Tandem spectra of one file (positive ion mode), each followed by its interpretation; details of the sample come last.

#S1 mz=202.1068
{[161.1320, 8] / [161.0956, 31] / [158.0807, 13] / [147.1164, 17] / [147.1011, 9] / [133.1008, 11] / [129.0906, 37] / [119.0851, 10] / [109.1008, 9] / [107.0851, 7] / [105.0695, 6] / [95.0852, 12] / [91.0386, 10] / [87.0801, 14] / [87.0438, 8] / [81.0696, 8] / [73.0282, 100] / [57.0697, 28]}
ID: Ion formula probably C9H16NO4+. This ion alone may not settle the call. Confidence 0.64. Observed at 1.8 min.
Peak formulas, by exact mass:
- m/z 57.0697 C4H9+
- m/z 73.0282 C3H5O2+
- m/z 81.0696 C6H9+
- m/z 87.0438 C4H7O2+
- m/z 87.0801 C5H11O+
- m/z 91.0386 C3H7O3+
- m/z 95.0852 C7H11+
- m/z 105.0695 C8H9+ (loss of CH7NO4)
- m/z 107.0851 C8H11+ (loss of CH5NO4)
- m/z 109.1008 C8H13+ (loss of CH3NO4)
- m/z 129.0906 C7H13O2+ (loss of C2H3NO2)
- m/z 147.1011 C7H15O3+ (loss of C2HNO)
- m/z 158.0807 C7H12NO3+ (loss of C2H4O)

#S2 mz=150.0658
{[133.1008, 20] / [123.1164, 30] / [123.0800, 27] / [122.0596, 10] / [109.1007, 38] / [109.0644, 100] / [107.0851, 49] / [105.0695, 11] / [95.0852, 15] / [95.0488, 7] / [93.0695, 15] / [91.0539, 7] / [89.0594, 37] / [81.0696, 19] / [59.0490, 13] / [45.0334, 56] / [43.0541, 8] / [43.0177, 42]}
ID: Low-mass fragments fit 122.0596 C7H8NO+, 109.0644 C7H9O+, 105.0695 C8H9+, 95.0852 C7H11+, 95.0488 C6H7O+, 93.0695 C7H9+, 91.0539 C7H7+, 89.0594 C4H9O2+, 81.0696 C6H9+, 43.0541 C3H7+, 43.0177 C2H3O+. Possible markers: 89.0594 (polyethylene glycol unit). No confident formula. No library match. Observed at 1.7 min.

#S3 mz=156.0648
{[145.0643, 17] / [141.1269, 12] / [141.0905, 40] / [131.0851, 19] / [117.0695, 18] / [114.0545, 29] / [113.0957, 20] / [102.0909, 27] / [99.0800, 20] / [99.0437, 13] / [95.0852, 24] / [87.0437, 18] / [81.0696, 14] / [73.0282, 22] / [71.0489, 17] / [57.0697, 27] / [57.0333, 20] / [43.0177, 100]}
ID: Likely formula C7H9NO3 ([M+H]+, ion C7H10NO3+). Confidence 0.78. Observed at 1.8 min.
Peak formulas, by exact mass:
- m/z 43.0177 C2H3O+
- m/z 57.0333 C3H5O+ (loss of C4H5NO2)
- m/z 57.0697 C4H9+ (loss of C3HNO3)
- m/z 71.0489 C4H7O+ (loss of C3H3NO2)
- m/z 73.0282 C3H5O2+ (loss of C4H5NO)
- m/z 81.0696 C6H9+ (loss of CHNO3)
- m/z 87.0437 C4H7O2+ (loss of C3H3NO)
- m/z 99.0437 C5H7O2+ (loss of C2H3NO)
- m/z 114.0545 C5H8NO2+ (loss of C2H2O)

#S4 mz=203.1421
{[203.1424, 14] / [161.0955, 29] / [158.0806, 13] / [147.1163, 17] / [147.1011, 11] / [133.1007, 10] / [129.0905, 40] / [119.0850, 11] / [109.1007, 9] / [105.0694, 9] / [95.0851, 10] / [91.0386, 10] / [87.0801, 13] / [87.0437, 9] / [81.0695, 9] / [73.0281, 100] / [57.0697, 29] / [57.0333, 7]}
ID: Ion formula C14H19O+; adduct and structure open. Observed at 1.9 min.

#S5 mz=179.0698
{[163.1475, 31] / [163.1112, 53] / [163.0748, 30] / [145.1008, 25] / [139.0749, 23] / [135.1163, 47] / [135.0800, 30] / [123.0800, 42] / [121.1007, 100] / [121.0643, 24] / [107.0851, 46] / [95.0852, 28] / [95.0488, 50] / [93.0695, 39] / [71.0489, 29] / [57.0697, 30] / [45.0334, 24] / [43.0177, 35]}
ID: Likely formula C10H10O3 ([M+H]+, ion C10H11O3+). Confidence 0.78. Observed at 1.8 min.
Peak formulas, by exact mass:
- m/z 43.0177 C2H3O+
- m/z 45.0334 C2H5O+
- m/z 71.0489 C4H7O+
- m/z 93.0695 C7H9+ (loss of C3H2O3)
- m/z 95.0488 C6H7O+ (loss of C4H4O2)
- m/z 95.0852 C7H11+ (loss of C3O3)
- m/z 107.0851 C8H11+ (loss of C2O3)
- m/z 121.0643 C8H9O+ (loss of C2H2O2)
- m/z 123.0800 C8H11O+ (loss of C2O2)
- m/z 135.0800 C9H11O+ (loss of CO2)

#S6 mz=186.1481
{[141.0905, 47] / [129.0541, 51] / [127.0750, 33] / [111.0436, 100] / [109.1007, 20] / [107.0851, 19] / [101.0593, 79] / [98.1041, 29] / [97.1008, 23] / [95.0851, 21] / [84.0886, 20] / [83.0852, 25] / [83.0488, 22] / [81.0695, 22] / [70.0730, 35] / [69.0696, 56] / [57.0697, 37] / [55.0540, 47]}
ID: Likely formula C10H16O2 ([M+NH4]+, ion C10H20NO2+). Confidence 0.97. Observed at 1.6 min.
Peak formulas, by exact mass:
- m/z 55.0540 C4H7+
- m/z 57.0697 C4H9+
- m/z 69.0696 C5H9+
- m/z 81.0695 C6H9+
- m/z 83.0488 C5H7O+
- m/z 83.0852 C6H11+
- m/z 95.0851 C7H11+ (loss of C3H9NO2)
- m/z 97.1008 C7H13+ (loss of C3H7NO2)
- m/z 101.0593 C5H9O2+ (loss of C5H11N)
- m/z 107.0851 C8H11+ (loss of C2H9NO2)
- m/z 109.1007 C8H13+ (loss of C2H7NO2)
- m/z 127.0750 C7H11O2+ (loss of C3H9N)
- m/z 141.0905 C8H13O2+ (loss of C2H7N)

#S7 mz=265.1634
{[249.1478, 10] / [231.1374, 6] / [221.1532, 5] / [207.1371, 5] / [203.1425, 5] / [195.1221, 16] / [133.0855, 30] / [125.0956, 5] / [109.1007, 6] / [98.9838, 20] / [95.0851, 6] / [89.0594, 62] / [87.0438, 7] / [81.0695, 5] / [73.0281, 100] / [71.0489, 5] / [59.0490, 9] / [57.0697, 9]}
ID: Likely formula C12H24O6 ([M+H]+, ion C12H25O6+). Confidence 0.78. Observed at 1.6 min.
Peak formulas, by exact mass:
- m/z 57.0697 C4H9+
- m/z 59.0490 C3H7O+
- m/z 71.0489 C4H7O+
- m/z 73.0281 C3H5O2+
- m/z 81.0695 C6H9+
- m/z 87.0438 C4H7O2+
- m/z 89.0594 C4H9O2+
- m/z 95.0851 C7H11+
- m/z 109.1007 C8H13+
- m/z 125.0956 C8H13O+
- m/z 133.0855 C6H13O3+
- m/z 195.1221 C8H19O5+ (loss of C4H6O)

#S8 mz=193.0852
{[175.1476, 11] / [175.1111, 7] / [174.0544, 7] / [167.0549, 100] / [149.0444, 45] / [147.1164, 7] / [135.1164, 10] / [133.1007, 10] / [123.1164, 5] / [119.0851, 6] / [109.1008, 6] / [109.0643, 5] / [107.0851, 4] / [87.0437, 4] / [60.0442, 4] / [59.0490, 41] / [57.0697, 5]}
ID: Likely formula C11H12O3 ([M+H]+, ion C11H13O3+). Some main peaks are unassigned, so the spectrum may be mixed. Observed at 1.5 min.

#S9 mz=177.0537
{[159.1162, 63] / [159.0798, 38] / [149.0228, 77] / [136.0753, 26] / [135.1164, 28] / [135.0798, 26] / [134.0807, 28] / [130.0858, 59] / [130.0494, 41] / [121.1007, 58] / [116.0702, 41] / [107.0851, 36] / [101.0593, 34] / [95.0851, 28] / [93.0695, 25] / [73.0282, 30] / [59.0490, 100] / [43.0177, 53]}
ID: Ion formula probably C10H9O3+. Observed at 1.9 min.

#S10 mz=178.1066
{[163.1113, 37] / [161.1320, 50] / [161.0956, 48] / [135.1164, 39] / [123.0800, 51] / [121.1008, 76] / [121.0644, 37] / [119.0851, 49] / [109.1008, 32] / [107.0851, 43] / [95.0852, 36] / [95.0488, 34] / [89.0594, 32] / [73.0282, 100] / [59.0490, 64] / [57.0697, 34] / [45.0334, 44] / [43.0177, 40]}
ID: Likely formula C7H12O4 ([M+NH4]+, ion C7H16NO4+). Some main peaks are unassigned, so the spectrum may be mixed. Observed at 1.6 min.

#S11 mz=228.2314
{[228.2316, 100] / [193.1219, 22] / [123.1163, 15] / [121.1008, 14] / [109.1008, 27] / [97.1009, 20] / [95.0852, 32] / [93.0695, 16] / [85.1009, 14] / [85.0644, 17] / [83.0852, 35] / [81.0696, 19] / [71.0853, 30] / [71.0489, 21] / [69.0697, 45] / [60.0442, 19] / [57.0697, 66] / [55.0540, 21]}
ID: Ion formula probably C14H30NO+. Confidence 0.85. Observed at 1.6 min.
Peak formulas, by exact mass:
- m/z 55.0540 C4H7+
- m/z 57.0697 C4H9+
- m/z 60.0442 C2H6NO+
- m/z 69.0697 C5H9+
- m/z 71.0489 C4H7O+
- m/z 71.0853 C5H11+
- m/z 81.0696 C6H9+
- m/z 83.0852 C6H11+
- m/z 85.0644 C5H9O+
- m/z 85.1009 C6H13+
- m/z 93.0695 C7H9+
- m/z 95.0852 C7H11+
- m/z 97.1009 C7H13+
- m/z 109.1008 C8H13+
- m/z 121.1008 C9H13+
- m/z 123.1163 C9H15+
- m/z 228.2316 C14H30NO+ (precursor)

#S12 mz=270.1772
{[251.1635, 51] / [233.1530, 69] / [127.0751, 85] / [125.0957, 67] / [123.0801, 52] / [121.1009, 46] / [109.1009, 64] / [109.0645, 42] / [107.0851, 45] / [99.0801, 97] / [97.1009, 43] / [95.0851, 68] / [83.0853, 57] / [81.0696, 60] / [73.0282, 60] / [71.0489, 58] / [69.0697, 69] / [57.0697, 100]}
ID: Ion formula probably C15H25O4+. What was isolated is the M+1 isotope of that ion. Confidence 0.74. Observed at 1.8 min.

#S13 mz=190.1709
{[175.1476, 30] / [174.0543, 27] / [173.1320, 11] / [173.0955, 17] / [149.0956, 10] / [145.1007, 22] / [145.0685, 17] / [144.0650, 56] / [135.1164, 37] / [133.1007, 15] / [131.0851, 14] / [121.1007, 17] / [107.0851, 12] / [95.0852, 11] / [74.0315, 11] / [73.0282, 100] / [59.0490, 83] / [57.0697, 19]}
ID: Low-mass fragments fit 135.1164 C10H15+, 133.1007 C10H13+, 121.1007 C9H13+. No confident formula. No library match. Observed at 1.5 min.

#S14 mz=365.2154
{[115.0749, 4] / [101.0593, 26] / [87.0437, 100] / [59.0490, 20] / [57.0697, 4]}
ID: Ion formula probably C17H33O8+. This ion alone may not settle the call. Confidence 0.64. Observed at 2.0 min.
Peak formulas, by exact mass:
- m/z 57.0697 C4H9+
- m/z 59.0490 C3H7O+
- m/z 87.0437 C4H7O2+
- m/z 101.0593 C5H9O2+
- m/z 115.0749 C6H11O2+

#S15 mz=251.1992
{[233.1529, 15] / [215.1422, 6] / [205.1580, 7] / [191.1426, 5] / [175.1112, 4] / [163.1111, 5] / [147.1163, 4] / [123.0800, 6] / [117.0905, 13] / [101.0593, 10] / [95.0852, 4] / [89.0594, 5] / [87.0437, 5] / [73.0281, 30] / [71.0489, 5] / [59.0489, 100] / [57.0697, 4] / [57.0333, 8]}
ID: Likely formula C16H26O2 ([M+H]+, ion C16H27O2+). Confidence 0.77. Observed at 1.8 min.
Peak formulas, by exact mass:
- m/z 57.0333 C3H5O+
- m/z 57.0697 C4H9+
- m/z 59.0489 C3H7O+
- m/z 71.0489 C4H7O+
- m/z 73.0281 C3H5O2+
- m/z 87.0437 C4H7O2+
- m/z 95.0852 C7H11+
- m/z 101.0593 C5H9O2+
- m/z 117.0905 C6H13O2+
- m/z 123.0800 C8H11O+
- m/z 147.1163 C11H15+
- m/z 163.1111 C11H15O+ (loss of C5H12O)
- m/z 191.1426 C13H19O+ (loss of C3H8O)
- m/z 205.1580 C14H21O+ (loss of C2H6O)

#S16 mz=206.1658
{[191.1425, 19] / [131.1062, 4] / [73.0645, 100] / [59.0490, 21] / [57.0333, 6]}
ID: No confident formula. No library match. Observed at 1.6 min.

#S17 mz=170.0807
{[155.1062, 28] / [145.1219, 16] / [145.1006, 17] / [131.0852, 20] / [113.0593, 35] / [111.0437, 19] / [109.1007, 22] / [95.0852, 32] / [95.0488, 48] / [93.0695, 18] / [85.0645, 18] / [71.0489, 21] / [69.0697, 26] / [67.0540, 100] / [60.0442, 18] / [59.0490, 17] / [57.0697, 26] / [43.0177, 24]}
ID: Ion formula probably C8H12NO3+. Confidence 0.67. Observed at 1.7 min.
Peak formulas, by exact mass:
- m/z 43.0177 C2H3O+
- m/z 57.0697 C4H9+
- m/z 59.0490 C3H7O+
- m/z 60.0442 C2H6NO+
- m/z 67.0540 C5H7+
- m/z 69.0697 C5H9+
- m/z 71.0489 C4H7O+ (loss of C4H5NO2)
- m/z 85.0645 C5H9O+ (loss of C3H3NO2)
- m/z 93.0695 C7H9+ (loss of CH3NO3)
- m/z 95.0488 C6H7O+ (loss of C2H5NO2)
- m/z 95.0852 C7H11+ (loss of CHNO3)
- m/z 111.0437 C6H7O2+ (loss of C2H5NO)
- m/z 113.0593 C6H9O2+ (loss of C2H3NO)

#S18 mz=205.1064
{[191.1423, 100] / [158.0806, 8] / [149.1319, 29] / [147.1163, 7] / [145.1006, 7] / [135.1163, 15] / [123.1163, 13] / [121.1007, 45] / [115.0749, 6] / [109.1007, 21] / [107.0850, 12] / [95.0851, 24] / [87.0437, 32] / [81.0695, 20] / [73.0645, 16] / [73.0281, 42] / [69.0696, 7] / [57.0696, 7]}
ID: Losses from the precursor: C5H8O4 to 73.0645. Low-mass fragments fit 158.0806 C7H12NO3+, 135.1163 C10H15+, 115.0749 C6H11O2+, 95.0851 C7H11+, 87.0437 C4H7O2+, 81.0695 C6H9+, 73.0645 C4H9O+, 73.0281 C3H5O2+, 69.0696 C5H9+, 57.0696 C4H9+. No confident formula. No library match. Observed at 1.7 min.

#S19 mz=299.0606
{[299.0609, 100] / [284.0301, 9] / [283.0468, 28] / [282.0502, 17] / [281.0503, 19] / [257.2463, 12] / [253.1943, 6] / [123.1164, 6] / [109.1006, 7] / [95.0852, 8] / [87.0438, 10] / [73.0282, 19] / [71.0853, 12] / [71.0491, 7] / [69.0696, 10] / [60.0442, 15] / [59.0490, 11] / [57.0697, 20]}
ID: Losses from the precursor: H2O to 281.0503. Low-mass fragments fit 95.0852 C7H11+, 87.0438 C4H7O2+, 73.0282 C3H5O2+, 71.0853 C5H11+, 71.0491 C4H7O+, 69.0696 C5H9+, 60.0442 C2H6NO+, 59.0490 C3H7O+, 57.0697 C4H9+. No confident formula. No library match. Observed at 1.8 min.

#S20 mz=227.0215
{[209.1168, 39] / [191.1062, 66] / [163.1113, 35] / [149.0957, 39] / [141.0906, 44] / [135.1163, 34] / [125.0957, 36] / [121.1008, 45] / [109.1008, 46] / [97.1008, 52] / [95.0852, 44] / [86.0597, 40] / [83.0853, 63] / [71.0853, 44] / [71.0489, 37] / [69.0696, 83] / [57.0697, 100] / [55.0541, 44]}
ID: Low-mass fragments fit 71.0853 C5H11+, 71.0489 C4H7O+, 69.0696 C5H9+, 57.0697 C4H9+, 55.0541 C4H7+. No confident formula. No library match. Observed at 1.8 min.

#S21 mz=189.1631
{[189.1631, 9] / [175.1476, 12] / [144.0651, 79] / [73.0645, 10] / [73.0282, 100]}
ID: Ion formula C14H21+; adduct and structure open. Possibly formed in the source. Some main peaks are unassigned, so the spectrum may be mixed. Observed at 1.9 min.

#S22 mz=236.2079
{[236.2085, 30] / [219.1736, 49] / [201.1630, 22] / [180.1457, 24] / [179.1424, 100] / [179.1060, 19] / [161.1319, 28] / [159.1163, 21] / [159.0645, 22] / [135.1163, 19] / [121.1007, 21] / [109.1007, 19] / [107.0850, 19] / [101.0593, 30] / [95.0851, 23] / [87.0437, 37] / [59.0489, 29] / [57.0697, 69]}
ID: Likely formula C16H26O ([M+H]+, ion C16H27O+). What was isolated is the M+1 isotope of that ion. Confidence 0.88. Observed at 2.0 min.

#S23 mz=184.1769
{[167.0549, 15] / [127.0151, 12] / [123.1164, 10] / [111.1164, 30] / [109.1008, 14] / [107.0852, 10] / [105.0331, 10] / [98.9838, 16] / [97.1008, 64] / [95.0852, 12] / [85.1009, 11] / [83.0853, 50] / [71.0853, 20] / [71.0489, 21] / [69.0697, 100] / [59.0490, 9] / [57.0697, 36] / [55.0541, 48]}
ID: No confident formula. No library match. Observed at 2.0 min.

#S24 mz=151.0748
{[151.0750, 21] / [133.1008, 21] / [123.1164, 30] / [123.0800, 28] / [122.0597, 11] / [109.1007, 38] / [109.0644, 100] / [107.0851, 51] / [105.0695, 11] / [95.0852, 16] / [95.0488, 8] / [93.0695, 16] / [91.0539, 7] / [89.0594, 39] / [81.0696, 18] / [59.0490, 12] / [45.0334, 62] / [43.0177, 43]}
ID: Likely formula C9H10O2 ([M+H]+, ion C9H11O2+). Confidence 0.84. Observed at 1.7 min.
Peak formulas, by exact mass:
- m/z 43.0177 C2H3O+
- m/z 45.0334 C2H5O+
- m/z 59.0490 C3H7O+ (loss of C6H4O)
- m/z 81.0696 C6H9+ (loss of C3H2O2)
- m/z 91.0539 C7H7+ (loss of C2H4O2)
- m/z 93.0695 C7H9+ (loss of C2H2O2)
- m/z 95.0488 C6H7O+ (loss of C3H4O)
- m/z 95.0852 C7H11+ (loss of C2O2)
- m/z 105.0695 C8H9+ (loss of CH2O2)
- m/z 107.0851 C8H11+ (loss of CO2)
- m/z 109.0644 C7H9O+ (loss of C2H2O)
- m/z 123.0800 C8H11O+ (loss of CO)
- m/z 151.0750 C9H11O2+ (precursor)
Candidates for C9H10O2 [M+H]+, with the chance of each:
- 4% p-Tolyl acetate, CC(=O)Oc1ccc(C)cc1
- 4% Acetoanisole, COc1ccc(C(C)=O)cc1
- 4% o-Tolyl acetate, CC(=O)Oc1ccccc1C
- 88% something else

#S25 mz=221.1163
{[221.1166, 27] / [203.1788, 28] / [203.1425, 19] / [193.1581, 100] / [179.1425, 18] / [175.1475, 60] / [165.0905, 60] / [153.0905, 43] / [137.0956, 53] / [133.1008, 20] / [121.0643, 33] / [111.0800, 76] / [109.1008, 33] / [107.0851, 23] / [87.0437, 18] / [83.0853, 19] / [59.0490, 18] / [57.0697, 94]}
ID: Likely formula C13H16O3 ([M+H]+, ion C13H17O3+). Confidence 0.85. Observed at 1.8 min.
Peak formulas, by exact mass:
- m/z 57.0697 C4H9+
- m/z 59.0490 C3H7O+
- m/z 83.0853 C6H11+
- m/z 87.0437 C4H7O2+
- m/z 107.0851 C8H11+
- m/z 109.1008 C8H13+
- m/z 111.0800 C7H11O+
- m/z 121.0643 C8H9O+
- m/z 133.1008 C10H13+ (loss of C3H4O3)
- m/z 137.0956 C9H13O+ (loss of C4H4O2)
- m/z 153.0905 C9H13O2+ (loss of C4H4O)
- m/z 165.0905 C10H13O2+ (loss of C3H4O)
- m/z 221.1166 C13H17O3+ (precursor)

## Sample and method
Organism: Archangium primigenium
Instrument: Orbitrap Fusion
Method: Orbitrap Fusion
Project: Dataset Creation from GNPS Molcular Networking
